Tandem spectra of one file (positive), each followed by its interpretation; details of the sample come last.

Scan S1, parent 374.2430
strong (>30%): 156.0769 [C6H10N3O2+] 219.1745 [C15H23O+] 232.0945
medium (5-30%): 81.0699 [C6H9+] 93.0700 [C7H9+] 95.0854 [C7H11+] 107.0855 [C8H11+] 110.0713 [C5H8N3+] 145.1009 [C11H13+] 220.1787 333.0629 355.2630 356.2664 357.2400 374.2394
weak (<5%): 105.0699 147.1163 159.1176 [C12H15+]
Interpretation: Likely formula C21H31N3O3 ([M+H]+, ion C21H32N3O3+). Class: Carboxylic acids and derivatives. A better scan would help confirm this. tR 224 s.
Ranked candidates for C21H31N3O3 [M+H]+: CC(C)(C)c1cc(CNC(Cc2cnc[nH]2)C(=O)O)cc(C(C)(C)C)c1O (in silico): 0.16 | none of these: 0.84

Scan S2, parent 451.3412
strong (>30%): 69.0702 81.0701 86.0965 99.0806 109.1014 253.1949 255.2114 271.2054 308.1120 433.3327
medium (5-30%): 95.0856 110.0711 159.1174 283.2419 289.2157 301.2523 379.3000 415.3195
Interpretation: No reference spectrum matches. Ranked ion formulas (unconfirmed): C28H43N4O+, score 0.37. Neutral losses: 2 H2O to 415.3195. Fragments with one fitting formula: 159.1174 C12H15+, 110.0711 C5H8N3+, 109.1014 C8H13+, 99.0806 C6H11O+, 95.0856 C7H11+, 86.0965 C5H12N+, 81.0701 C6H9+, 69.0702 C5H9+. tR 223 s.

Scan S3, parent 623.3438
strong (>30%): 466.2338 [C26H32N3O5+] 467.2398
medium (5-30%): 86.0966 [C5H12N+] 299.1389 [C17H19N2O3+] 301.1539 [C17H21N2O3+] 343.1656 [C19H23N2O4+] 344.1728 [C19H24N2O4+•] 394.2124 [C23H28N3O3+] 438.2024 [C24H28N3O5+] 468.2491 [C26H34N3O5+] 591.3183 [C33H43N4O6+ loss of CH4O] 592.3197
weak (<5%): 70.0655 120.0810 180.1019 [C10H14NO2+] 271.1444 335.1979 348.2072
Interpretation: Ion formula probably C34H47N4O7+. tR 223 s.

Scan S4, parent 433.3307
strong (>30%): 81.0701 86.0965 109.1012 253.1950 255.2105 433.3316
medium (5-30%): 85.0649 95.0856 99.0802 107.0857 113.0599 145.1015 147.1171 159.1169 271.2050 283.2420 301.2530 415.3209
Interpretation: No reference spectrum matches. No formula scored well. Neutral losses: H2O to 415.3209. Fragments with one fitting formula: 159.1169 C12H15+, 147.1171 C11H15+, 145.1015 C11H13+, 113.0599 C6H9O2+, 109.1012 C8H13+, 107.0857 C8H11+, 95.0856 C7H11+, 86.0965 C5H12N+, 85.0649 C5H9O+, 81.0701 C6H9+. tR 224 s.

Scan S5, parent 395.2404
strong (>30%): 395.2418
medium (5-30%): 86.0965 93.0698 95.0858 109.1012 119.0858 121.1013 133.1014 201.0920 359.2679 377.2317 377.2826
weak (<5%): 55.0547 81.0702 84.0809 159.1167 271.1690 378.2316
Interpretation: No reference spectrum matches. No formula scored well. Fragments with one fitting formula: 159.1167 C12H15+, 133.1014 C10H13+, 121.1013 C9H13+, 119.0858 C9H11+, 109.1012 C8H13+, 95.0858 C7H11+, 93.0698 C7H9+, 86.0965 C5H12N+, 84.0809 C5H10N+, 81.0702 C6H9+, 55.0547 C4H7+. tR 222 s.

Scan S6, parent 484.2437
strong (>30%): 359.1605 [C19H23N2O5+]
medium (5-30%): 86.0965 [C5H12N+] 140.0683 360.1655 484.2395 [precursor]
weak (<5%): 69.0704 70.0656 72.0810 84.0810 95.0855 110.0712 120.0807 121.1013 128.0173 133.0609 180.1022 287.1994 359.1158
Interpretation: Ion formula probably C26H34N3O6+. This spectrum alone may not be enough to confirm it. tR 223 s.

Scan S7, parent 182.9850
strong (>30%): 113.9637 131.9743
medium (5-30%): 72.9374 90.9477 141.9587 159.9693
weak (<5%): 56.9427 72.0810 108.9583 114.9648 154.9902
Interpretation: Likely inorganic or metal-containing ion. tR 223 s.

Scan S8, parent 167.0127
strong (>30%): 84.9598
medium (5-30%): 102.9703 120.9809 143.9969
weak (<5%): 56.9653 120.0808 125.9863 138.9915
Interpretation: Likely inorganic or metal-containing ion. tR 223 s.
